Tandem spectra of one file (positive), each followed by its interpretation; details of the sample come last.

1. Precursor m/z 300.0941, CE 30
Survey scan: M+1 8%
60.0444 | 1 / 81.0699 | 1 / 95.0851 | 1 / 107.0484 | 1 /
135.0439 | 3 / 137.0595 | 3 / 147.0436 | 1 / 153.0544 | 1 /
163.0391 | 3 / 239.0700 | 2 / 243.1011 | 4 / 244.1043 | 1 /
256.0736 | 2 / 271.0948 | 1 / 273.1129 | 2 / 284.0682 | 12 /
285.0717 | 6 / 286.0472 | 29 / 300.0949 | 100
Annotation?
Composition C17H15O5+; not identified further. What was isolated is the M+1 isotope of that ion. Observed at 224 s.

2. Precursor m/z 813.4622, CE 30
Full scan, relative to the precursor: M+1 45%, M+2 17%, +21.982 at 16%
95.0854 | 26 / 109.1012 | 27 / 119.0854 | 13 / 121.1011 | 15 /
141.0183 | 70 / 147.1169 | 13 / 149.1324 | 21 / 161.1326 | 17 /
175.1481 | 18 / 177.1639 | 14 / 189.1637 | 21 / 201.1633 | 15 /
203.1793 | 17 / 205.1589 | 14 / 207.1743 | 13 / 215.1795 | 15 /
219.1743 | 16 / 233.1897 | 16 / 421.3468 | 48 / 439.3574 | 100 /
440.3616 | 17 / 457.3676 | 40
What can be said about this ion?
Tentatively Kudzusaponin SA1, CC1(C)CC2C3=CCC4C5(C)CCC(OC6OC(C(=O)O)C(O)C(O)C6OC6OC(CO)C(O)C(O)C6O)C(C)(CO)C5CCC4(C)C3(C)CCC2(C)C(O)C1O or a related isomer (C42H68O15, [M+H]+). Observed at 225 s.
Ranked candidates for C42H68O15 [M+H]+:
  Kudzusaponin SA1, CC1(C)CC2C3=CCC4C5(C)CCC(OC6OC(C(=O)O)C(O)C(O)C6OC6OC(CO)C(O)C(O)C6O)C(C)(CO)C5CCC4(C)C3(C)CCC2(C)C(O)C1O, p=16%
  other, p=84%
Peak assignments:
  95.0854 C7H11+
  109.1012 C8H13+
  119.0854 C9H11+
  121.1011 C9H13+
  141.0183 C6H5O4+
  147.1169 C11H15+
  149.1324 C11H17+
  161.1326 C12H17+
  175.1481 C13H19+
  177.1639 C13H21+
  189.1637 C14H21+
  201.1633 C15H21+
  203.1793 C15H23+
  205.1589 C14H21O+
  207.1743 C14H23O+
  215.1795 C16H23+
  219.1743 C15H23O+
  233.1897 C16H25O+
  421.3468 C30H45O+
  439.3574 C30H47O2+
  457.3676 C30H49O3+

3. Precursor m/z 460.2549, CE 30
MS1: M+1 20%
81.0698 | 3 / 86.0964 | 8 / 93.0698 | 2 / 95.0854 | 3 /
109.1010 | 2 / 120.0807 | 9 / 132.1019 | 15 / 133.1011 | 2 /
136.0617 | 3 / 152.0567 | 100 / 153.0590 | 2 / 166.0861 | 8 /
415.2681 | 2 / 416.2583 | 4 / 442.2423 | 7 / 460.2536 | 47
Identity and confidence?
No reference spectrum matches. Formula: undetermined. Fragments with one fitting formula: 132.1019 C6H14NO2+, 120.0807 C8H10N+, 86.0964 C5H12N+. Observed at 227 s.

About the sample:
Sample origin: Medicago sativa (alfalfa silage)
Instrument: Thermo Orbitrap Exploris 120
This injection: method: positive mode; treatment: Lactiplantibacillus plantarum BX62 inoculation; material: alfalfa silage; chromatography: Reversed phase; Phenomenex Kinetex HILIC (50 x 2.1 mm, 2.6 μm); factor: BX62 inoculation; sample source: BX62 Silage
Title: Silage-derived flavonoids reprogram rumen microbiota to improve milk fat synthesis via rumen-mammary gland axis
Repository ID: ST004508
